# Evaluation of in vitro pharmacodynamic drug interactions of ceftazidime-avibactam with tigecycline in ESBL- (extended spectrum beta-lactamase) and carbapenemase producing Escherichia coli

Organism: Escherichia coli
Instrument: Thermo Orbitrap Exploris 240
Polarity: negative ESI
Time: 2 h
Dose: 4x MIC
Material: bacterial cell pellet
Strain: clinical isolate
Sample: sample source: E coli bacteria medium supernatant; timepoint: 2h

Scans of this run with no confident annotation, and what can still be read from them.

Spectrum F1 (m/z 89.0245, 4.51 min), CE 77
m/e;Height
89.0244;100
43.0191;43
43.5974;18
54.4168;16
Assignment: Composition C3H5O3-; not identified further. A better scan would help confirm this.
Peak formulas, by exact mass: 43.0191: C2H3O- (CH2O2 lost) | 89.0244: C3H5O3- (precursor)

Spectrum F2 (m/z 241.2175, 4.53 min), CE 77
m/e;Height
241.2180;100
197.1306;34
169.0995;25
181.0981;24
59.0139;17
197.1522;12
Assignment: Likely formula C15H30O2 ([M-H]-, ion C15H29O2-). The spectrum may be mixed.

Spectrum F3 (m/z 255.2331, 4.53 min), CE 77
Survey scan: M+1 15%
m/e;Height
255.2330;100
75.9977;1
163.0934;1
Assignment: Composition C16H31O2-; not identified further. A better scan would help confirm this.

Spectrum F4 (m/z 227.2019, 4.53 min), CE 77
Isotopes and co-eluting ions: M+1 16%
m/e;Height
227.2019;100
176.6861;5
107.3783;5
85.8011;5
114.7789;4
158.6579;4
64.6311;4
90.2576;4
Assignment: Composition C14H27O2-; not identified further. A better scan would help confirm this.

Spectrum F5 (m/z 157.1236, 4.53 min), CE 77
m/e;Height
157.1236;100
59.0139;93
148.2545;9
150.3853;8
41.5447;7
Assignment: Likely formula C9H18O2 ([M-H]-, ion C9H17O2-). A better scan would help confirm this. The spectrum may be mixed.
Peak formulas, by exact mass: 59.0139: C2H3O2- (C7H14 lost) | 157.1236: C9H17O2- (precursor)
Possible structures for C9H18O2 [M-H]- (probability): Heptyl acetate, CCCCCCCOC(C)=O: 26% | none of these: 74%

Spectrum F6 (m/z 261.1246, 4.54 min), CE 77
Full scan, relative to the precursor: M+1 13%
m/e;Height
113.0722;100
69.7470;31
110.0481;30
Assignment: Tentatively Prolylyphenylalanine, O=C(O)C(Cc1ccccc1)NC(=O)C1CCCN1 or a related isomer (C14H18N2O3, [M-H]-). Likely class: Carboxylic acids and derivatives. A better scan would help confirm this.
Peak formulas, by exact mass: 110.0481: C5H6N2O-• | 113.0722: C5H9N2O-
Possible structures for C14H18N2O3 [M-H]- (probability): Prolylyphenylalanine, O=C(O)C(Cc1ccccc1)NC(=O)C1CCCN1: 69% | none of these: 31%

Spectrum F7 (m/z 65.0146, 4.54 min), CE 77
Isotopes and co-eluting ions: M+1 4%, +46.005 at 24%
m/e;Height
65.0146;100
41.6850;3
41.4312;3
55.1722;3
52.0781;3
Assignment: Tentative composition C3HN2-. A better scan would help confirm this.

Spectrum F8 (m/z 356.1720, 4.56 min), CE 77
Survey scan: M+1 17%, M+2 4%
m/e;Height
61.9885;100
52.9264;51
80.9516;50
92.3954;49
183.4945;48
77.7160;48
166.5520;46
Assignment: Tentative composition C17H26NO7-. A better scan would help confirm this. Some main peaks are unassigned, so the spectrum may be mixed.

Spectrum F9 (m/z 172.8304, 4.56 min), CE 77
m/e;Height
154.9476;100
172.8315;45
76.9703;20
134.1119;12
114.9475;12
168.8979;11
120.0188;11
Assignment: Reads as inorganic or metal-containing ion. The spectrum may be mixed.

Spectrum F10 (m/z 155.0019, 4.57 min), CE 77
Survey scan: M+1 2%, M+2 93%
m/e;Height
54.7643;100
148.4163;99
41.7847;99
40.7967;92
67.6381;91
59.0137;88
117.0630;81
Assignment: Tentative composition C3H7O5S-. A better scan would help confirm this. Some main peaks are unassigned, so the spectrum may be mixed.

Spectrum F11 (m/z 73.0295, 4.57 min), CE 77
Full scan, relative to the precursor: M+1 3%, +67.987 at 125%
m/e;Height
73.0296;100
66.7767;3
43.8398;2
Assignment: Tentative composition C3H5O2-. A better scan would help confirm this.

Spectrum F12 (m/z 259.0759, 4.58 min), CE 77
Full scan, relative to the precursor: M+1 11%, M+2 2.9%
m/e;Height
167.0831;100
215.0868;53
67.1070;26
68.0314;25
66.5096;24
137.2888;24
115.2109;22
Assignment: Tentative composition C10H15N2O4S-.
Peak formulas, by exact mass: 167.0831: C8H11N2O2- (C2H4O2S lost) | 215.0868: C9H15N2O2S- (CO2 lost)

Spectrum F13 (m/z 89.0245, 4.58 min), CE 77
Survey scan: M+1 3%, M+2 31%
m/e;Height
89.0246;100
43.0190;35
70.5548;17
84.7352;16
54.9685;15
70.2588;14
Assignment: Composition C3H5O3-; not identified further. A better scan would help confirm this.

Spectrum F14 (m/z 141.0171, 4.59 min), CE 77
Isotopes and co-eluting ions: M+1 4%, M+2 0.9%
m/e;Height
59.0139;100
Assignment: Tentative composition C4H6NaO4-. This ion alone may not settle the call.
Peak formulas, by exact mass: 59.0139: C2H3O2- (C2H3NaO2 lost)

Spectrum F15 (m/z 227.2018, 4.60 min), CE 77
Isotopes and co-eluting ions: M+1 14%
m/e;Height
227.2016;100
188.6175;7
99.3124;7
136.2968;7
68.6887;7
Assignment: Tentative composition C14H27O2-. A better scan would help confirm this.

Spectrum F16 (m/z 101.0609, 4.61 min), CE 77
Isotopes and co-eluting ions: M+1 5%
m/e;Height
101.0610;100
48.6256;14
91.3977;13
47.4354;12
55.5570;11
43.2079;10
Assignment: Composition C5H9O2-; not identified further. A better scan would help confirm this.

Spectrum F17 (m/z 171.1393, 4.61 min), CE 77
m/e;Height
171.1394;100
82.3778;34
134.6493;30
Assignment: Composition C10H19O2-; not identified further. A better scan would help confirm this. The spectrum may be mixed.

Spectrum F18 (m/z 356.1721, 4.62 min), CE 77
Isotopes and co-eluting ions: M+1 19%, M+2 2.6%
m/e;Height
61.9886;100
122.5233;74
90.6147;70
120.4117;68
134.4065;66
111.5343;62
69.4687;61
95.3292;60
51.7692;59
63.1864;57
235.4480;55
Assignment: Tentative composition C17H26NO7-. A better scan would help confirm this. Some main peaks are unassigned, so the spectrum may be mixed.

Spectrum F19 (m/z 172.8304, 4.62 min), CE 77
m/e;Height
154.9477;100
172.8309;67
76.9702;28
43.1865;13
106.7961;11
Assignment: Reads as inorganic or metal-containing ion. A better scan would help confirm this. The spectrum may be mixed.
